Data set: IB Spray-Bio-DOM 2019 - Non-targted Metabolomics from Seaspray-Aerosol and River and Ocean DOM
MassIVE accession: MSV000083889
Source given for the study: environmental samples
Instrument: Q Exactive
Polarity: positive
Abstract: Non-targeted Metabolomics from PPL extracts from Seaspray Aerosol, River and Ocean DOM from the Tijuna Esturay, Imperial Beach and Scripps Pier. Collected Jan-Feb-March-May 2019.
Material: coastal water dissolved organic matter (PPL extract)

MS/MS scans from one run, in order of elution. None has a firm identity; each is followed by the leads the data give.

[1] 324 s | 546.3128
87.044 6 C4H7O2+
89.060 50 C4H9O2+
95.086 4
97.065 3
99.044 34 C5H7O2+
115.039 8 C5H7O3+
115.076 9 C6H11O2+
133.086 33
141.091 21 C8H13O2+
145.050 5 C6H9O4+
159.066 100 C7H11O4+
159.101 3
177.112 8 C8H17O4+
189.076 2
203.128 4 C10H19O4+
233.102 3
511.312 4
Result: Ion C23H48NO13+, likely [M+NH4]+ of C23H44O13; structure open. Class: Carboxylic acids and derivatives. A better scan would help confirm this.
Ranked candidates for C23H44O13 [M+NH4]+: COC(=O)CCOCCOCCOCCOCCOCCOCCOCCOCCOCC(=O)OC 0.30; COC(=O)CCOCCOCCOCCOCCOCCOCCOCCOCCOCCC(=O)O 0.08; COC(=O)COCCOCCOCCOCCOCCOCCOCCOCCOCCOC(C)=O 0.04; O=CCOCCOCCOCCOCCOCCOCCOCCOCCOCCOCCC(=O)O 0.03; not listed 0.55

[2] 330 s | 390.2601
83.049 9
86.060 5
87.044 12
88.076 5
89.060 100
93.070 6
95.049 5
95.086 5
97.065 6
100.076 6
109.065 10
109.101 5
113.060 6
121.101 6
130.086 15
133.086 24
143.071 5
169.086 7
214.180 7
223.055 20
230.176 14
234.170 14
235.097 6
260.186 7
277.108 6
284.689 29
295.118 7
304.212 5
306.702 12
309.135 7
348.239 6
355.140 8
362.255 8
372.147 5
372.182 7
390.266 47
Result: Fragments with one fitting formula: 169.086 C9H13O3+, 143.071 C7H11O3+, 130.086 C6H12NO2+, 121.101 C9H13+, 113.060 C6H9O2+, 109.101 C8H13+, 109.065 C7H9O+, 100.076 C5H10NO+, 97.065 C6H9O+, 95.086 C7H11+, 95.049 C6H7O+, 93.070 C7H9+, 89.060 C4H9O2+, 88.076 C4H10NO+, 87.044 C4H7O2+, 86.060 C4H8NO+, 83.049 C5H7O+. Ranked ion formulas (unconfirmed): C18H36N3O6+ 0.16.

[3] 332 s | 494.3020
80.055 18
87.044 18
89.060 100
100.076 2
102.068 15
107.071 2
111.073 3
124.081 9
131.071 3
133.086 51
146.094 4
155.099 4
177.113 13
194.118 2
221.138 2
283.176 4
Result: Fragments with one fitting formula: 89.060 C4H9O2+, 87.044 C4H7O2+.

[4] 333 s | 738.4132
87.044 29 C4H7O2+
89.060 44 C4H9O2+
103.039 22 C4H7O3+
103.075 3
117.055 100 C5H9O3+
117.091 2
131.070 6 C6H11O3+
133.086 29
147.065 4
161.081 9 C7H13O4+
175.060 9 C7H11O5+
175.097 3
177.112 7 C8H17O4+
191.091 2
219.087 7 C9H15O6+
263.113 5 C11H19O7+
307.139 3
Result: [M+NH4]+ of C31H60O18; best candidate, uncertain: COC(=O)COCCOCCOCCOCCOCCOCCOCCOCCOCCOCCOCCOCCOCCOCC(=O)O. Class: Carboxylic acids and derivatives.
Ranked candidates for C31H60O18 [M+NH4]+: COC(=O)COCCOCCOCCOCCOCCOCCOCCOCCOCCOCCOCCOCCOCCOCC(=O)O 0.53; not listed 0.47

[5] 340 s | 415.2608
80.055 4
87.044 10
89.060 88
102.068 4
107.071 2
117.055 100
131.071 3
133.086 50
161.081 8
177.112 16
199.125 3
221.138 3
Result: Fragments with one fitting formula: 161.081 C7H13O4+, 117.055 C5H9O3+, 89.060 C4H9O2+, 87.044 C4H7O2+. Ranked ion formulas (unconfirmed): C22H40O5P+ 0.60. Top candidate: [M+H]+ of C22H39O5P.

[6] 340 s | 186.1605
79.055 6 C6H7+
81.070 7 C6H9+
82.066 5 C5H8N+
83.050 5 C5H7O+
83.086 5 C6H11+
84.045 7 C4H6NO+
84.053 5
95.086 7 C7H11+
97.066 4 C6H9O+
98.060 7 C5H8NO+
98.068 4
99.117 23 C7H15+
107.086 5 C8H11+
108.090 9
110.097 6 C7H12N+
112.076 4 C6H10NO+
112.084 7
113.037 4
124.112 16 C8H14N+
126.055 18
126.064 8
126.092 10 C7H12NO+
126.100 8
127.112 3 C8H15O+
130.022 4
140.071 4
140.116 5
144.066 11
144.139 5 C8H18NO+
145.065 4
154.123 5
157.071 5
166.075 11
168.075 6
168.138 4
186.161 100 C9H20N3O+ (precursor)
Result: Best ion formula, uncertain: C9H20N3O+.

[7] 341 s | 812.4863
87.044 11 C4H7O2+
89.060 45 C4H9O2+
117.055 100 C5H9O3+
117.091 3
131.071 3
133.086 26
161.081 10 C7H13O4+
177.113 6 C8H17O4+
Result: [M+NH4]+ of C35H70O19; best candidate, uncertain: COC(=O)COCCOCCOCCOCCOCCOCCOCCOCCOCCOCCOCCOCCOCCOCCOCCOCCO. Class: Carboxylic acids and derivatives.
Ranked candidates for C35H70O19 [M+NH4]+: COC(=O)COCCOCCOCCOCCOCCOCCOCCOCCOCCOCCOCCOCCOCCOCCOCCOCCO 0.64; O=C(O)CCOCCOCCOCCOCCOCCOCCOCCOCCOCCOCCOCCOCCOCCOCCOCCOCCO 0.04; not listed 0.32

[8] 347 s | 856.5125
87.044 13 C4H7O2+
89.060 54 C4H9O2+
99.044 3
107.071 3
117.055 100 C5H9O3+
117.092 5 C6H13O2+
131.071 3
133.086 33
161.081 8 C7H13O4+
177.112 9 C8H17O4+
184.074 3
475.007 2
505.581 2
856.513 2 C37H78NO20+ (precursor)
Result: [M+NH4]+ of C37H74O20; best candidate, uncertain: COC(=O)COCCOCCOCCOCCOCCOCCOCCOCCOCCOCCOCCOCCOCCOCCOCCOCCOCCO. Class: Carboxylic acids and derivatives.
Ranked candidates for C37H74O20 [M+NH4]+: COC(=O)COCCOCCOCCOCCOCCOCCOCCOCCOCCOCCOCCOCCOCCOCCOCCOCCOCCO 0.51; O=C(O)CCOCCOCCOCCOCCOCCOCCOCCOCCOCCOCCOCCOCCOCCOCCOCCOCCOCCO 0.07; not listed 0.42
